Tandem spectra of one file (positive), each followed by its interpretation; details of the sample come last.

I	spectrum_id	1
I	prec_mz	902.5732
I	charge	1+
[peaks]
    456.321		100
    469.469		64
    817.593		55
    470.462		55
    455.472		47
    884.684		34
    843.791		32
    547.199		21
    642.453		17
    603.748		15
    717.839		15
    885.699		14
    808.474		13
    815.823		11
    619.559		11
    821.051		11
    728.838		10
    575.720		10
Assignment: Best ion formula, uncertain: C47H85NO13P+. tR 47.3 min.

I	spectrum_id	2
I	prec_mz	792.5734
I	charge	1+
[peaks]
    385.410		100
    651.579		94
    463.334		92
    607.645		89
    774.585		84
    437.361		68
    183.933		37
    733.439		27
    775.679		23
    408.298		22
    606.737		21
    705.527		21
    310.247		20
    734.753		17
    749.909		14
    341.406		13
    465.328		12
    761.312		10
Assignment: Best ion formula, uncertain: C42H83NO10P+. tR 47.4 min.

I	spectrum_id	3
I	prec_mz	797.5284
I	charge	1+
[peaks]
    339.289		100 "C21H39O3+"
    459.248		76 "C21H41NaO7P+"
    120.966		28
    361.271		13 "C21H38NaO3+"
    195.003		6 "C3H9NaO6P+"
    184.073		3
    441.237		2
Assignment: Best ion formula, uncertain: C42H79NaO10P+. tR 47.4 min.

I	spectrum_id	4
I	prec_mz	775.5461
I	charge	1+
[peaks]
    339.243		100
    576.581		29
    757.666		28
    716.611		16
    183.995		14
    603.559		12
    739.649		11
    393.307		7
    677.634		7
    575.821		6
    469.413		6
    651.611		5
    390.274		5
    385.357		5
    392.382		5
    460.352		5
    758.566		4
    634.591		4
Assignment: Best ion formula, uncertain: C42H80O10P+. A better scan would help confirm this. tR 47.5 min.

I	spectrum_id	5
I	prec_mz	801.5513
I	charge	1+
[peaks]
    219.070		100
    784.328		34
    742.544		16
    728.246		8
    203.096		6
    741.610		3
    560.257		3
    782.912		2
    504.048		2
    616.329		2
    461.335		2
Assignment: Best ion formula, uncertain: C48H73N4O6+. This ion alone may not settle the call. tR 47.6 min.

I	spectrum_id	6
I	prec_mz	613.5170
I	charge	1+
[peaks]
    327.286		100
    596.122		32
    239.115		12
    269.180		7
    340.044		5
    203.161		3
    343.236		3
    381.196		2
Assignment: Composition C40H69O4+; not identified further. A better scan would help confirm this. tR 47.6 min.

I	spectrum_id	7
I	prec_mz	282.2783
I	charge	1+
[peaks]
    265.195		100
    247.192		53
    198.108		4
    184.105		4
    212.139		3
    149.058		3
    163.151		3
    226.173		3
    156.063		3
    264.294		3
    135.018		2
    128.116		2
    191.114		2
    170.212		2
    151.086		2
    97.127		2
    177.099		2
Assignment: Best ion formula, uncertain: C18H36NO+. A better scan would help confirm this. Much of the strong signal is not assigned to this ion. tR 47.7 min.

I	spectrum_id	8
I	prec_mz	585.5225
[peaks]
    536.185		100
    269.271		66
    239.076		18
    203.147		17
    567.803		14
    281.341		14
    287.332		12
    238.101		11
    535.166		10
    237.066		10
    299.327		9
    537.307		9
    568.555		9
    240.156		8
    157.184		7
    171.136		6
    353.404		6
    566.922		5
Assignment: Best ion formula, uncertain: C39H69O3+. A better scan would help confirm this. Much of the strong signal is not assigned to this ion. tR 47.8 min.

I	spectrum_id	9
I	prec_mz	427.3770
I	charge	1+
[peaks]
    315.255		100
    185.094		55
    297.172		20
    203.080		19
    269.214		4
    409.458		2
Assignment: Composition C26H51O4+; not identified further. A better scan would help confirm this. tR 47.8 min.

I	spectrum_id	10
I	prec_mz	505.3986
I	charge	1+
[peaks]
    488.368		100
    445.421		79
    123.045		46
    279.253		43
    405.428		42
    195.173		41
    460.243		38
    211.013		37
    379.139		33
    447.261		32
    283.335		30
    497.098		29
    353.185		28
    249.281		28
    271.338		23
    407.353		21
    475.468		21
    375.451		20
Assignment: Best ion formula, uncertain: C30H53N2O4+. tR 47.8 min.

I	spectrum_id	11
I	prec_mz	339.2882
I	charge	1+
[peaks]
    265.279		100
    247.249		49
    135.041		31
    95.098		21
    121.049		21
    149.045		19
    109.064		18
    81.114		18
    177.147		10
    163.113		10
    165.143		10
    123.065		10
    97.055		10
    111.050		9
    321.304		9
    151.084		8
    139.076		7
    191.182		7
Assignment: Composition C21H39O3+; not identified further. A better scan would help confirm this. tR 47.8 min.

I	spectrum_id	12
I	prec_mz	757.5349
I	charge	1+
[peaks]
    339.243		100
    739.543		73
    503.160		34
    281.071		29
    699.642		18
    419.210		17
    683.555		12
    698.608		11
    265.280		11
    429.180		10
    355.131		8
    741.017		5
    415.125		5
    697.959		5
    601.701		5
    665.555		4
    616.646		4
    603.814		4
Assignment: Best ion formula, uncertain: C42H78O9P+. A better scan would help confirm this. Much of the strong signal is not assigned to this ion. tR 48.1 min.

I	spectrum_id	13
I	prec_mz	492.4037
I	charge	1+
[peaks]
    149.023		100 "C8H5O3+"
    256.299		70 "C17H38N+"
    474.433		36
    446.431		25
    418.375		19
    179.148		14
    157.155		14
    179.178		13
    211.853		13
    148.127		13
    440.317		13
    99.027		13
    108.045		12 "C6H6NO+"
Assignment: Best ion formula, uncertain: C30H54NO4+. A better scan would help confirm this. tR 48.1 min.

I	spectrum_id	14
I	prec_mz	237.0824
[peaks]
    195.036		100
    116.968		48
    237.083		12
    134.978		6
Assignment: Probably not a sample metabolite as such: calcium adduct ion, CaC8H21O3S+. tR 48.1 min.

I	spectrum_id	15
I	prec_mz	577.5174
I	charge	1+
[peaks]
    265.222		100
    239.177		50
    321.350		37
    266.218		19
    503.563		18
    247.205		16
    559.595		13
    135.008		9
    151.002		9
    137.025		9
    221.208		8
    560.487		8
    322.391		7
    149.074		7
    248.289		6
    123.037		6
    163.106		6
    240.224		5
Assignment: Best ion formula, uncertain: C37H69O4+. tR 48.2 min.

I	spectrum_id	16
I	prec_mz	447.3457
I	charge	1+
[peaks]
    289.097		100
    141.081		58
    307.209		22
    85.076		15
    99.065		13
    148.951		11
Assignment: Best ion formula, uncertain: C28H47O4+. A better scan would help confirm this. Much of the strong signal is not assigned to this ion. tR 48.4 min.

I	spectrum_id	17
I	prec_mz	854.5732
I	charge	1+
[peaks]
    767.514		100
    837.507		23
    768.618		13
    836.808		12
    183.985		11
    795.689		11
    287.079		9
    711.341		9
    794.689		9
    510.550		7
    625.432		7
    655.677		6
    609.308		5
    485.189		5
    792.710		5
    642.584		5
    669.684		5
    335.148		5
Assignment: Best ion formula, uncertain: C43H85NO13P+. A better scan would help confirm this. tR 48.4 min.

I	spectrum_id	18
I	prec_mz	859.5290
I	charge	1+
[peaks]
    282.984		100
    577.558		39
    599.543		34
    617.570		6 "C37H77O6+"
    265.015		3
Assignment: Best ion formula, uncertain: C43H81NaO13P+. A better scan would help confirm this. tR 48.4 min.

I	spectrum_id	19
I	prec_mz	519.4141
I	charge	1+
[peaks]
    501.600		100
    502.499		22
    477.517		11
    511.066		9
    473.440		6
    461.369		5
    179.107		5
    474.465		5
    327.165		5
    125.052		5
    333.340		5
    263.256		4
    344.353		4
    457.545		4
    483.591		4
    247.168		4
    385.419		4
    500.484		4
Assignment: Best ion formula, uncertain: C31H55N2O4+. A better scan would help confirm this. tR 48.5 min.

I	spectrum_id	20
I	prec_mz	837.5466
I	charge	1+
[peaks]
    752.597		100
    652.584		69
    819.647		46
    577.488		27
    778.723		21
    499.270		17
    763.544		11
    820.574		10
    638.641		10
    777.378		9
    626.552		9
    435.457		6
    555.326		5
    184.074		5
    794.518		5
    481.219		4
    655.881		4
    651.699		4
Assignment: Best ion formula, uncertain: C43H82O13P+. This ion alone may not settle the call. Much of the strong signal is not assigned to this ion. tR 48.5 min.

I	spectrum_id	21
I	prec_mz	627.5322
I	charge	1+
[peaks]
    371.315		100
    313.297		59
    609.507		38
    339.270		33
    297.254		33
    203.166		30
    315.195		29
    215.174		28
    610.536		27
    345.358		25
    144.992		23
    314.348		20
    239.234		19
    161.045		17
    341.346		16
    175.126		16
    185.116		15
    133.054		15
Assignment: Composition C41H71O4+; not identified further. A better scan would help confirm this. tR 48.5 min.

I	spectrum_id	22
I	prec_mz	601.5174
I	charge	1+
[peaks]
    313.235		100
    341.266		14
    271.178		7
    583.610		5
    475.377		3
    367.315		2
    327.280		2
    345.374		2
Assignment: Composition C39H69O4+; not identified further. A better scan would help confirm this. tR 48.6 min.

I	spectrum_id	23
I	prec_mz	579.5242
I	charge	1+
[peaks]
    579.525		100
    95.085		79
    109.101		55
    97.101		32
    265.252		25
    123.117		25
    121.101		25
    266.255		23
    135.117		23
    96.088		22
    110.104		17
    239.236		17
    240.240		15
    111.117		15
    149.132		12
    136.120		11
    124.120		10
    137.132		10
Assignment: By mass alone: 149.132 C11H17+, 137.132 C10H17+, 135.117 C10H15+, 123.117 C9H15+, 121.101 C9H13+, 111.117 C8H15+, 109.101 C8H13+, 97.101 C7H13+, 95.085 C7H11+. Candidate ion formulas, none certain: C39H67N2O+, score 0.08. tR 48.6 min.

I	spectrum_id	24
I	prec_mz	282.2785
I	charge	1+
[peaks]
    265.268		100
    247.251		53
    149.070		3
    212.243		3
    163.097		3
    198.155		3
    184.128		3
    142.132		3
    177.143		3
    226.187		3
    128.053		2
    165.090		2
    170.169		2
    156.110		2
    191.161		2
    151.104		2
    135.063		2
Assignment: Best ion formula, uncertain: C18H36NO+. Much of the strong signal is not assigned to this ion. tR 48.8 min.

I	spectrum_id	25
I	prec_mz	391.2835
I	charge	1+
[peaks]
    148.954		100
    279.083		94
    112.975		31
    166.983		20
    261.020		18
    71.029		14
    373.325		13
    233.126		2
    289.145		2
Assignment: Best ion formula, uncertain: C24H39O4+. A better scan would help confirm this. Much of the strong signal is not assigned to this ion. tR 48.8 min.

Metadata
Organism: Homo sapiens
Acquired on: LTQ Orbitrap Velos
Study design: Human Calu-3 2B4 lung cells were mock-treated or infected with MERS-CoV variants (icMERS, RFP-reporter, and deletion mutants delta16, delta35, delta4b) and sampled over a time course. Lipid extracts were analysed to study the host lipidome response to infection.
Sample metadata: treatment: MERS-CoV delta16 mutant infection; material: Calu-3 2B4 cells; method: lipidomics, positive mode; time: 7 hours
Dataset: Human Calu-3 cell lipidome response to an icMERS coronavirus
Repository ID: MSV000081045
